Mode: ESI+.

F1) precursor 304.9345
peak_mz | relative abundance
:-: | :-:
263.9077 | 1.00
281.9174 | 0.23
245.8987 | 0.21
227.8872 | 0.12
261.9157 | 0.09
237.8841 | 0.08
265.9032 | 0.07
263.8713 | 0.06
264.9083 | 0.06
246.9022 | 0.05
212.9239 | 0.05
Likely inorganic or metal-containing ion. Confidence 0.80. Retention 6 s.

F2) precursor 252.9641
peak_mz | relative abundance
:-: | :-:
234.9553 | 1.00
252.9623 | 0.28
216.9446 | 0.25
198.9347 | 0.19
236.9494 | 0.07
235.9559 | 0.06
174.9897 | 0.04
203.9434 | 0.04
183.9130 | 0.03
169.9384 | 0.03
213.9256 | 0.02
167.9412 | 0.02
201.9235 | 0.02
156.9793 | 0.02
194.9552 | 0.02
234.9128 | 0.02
Likely inorganic or metal-containing ion. Confidence 0.80. Retention 4 s.

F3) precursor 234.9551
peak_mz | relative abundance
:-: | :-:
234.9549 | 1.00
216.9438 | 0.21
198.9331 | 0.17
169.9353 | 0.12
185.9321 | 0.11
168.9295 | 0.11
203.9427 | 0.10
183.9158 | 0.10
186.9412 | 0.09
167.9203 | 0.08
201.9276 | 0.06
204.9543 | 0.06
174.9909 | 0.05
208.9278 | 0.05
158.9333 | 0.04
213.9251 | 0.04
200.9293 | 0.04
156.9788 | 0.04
Likely inorganic or metal-containing ion. Confidence 0.80. Retention 1 s.

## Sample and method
Species: Mus musculus
Acquired on: impact
Study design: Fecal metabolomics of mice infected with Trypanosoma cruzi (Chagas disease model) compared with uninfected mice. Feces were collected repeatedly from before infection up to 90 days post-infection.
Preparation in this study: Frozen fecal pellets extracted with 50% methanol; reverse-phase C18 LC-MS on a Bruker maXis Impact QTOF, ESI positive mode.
Sample: treatment: Trypanosoma cruzi infection (CL+Luc); infection phase: post; extract: 50% methanol; health: Chagas disease (infected); material: feces; method: LC-MS C18 positive ESI, maXis Impact; latitude and longitude as deposited: 32.84 N, 117.26 W; time: day 10 post-infection
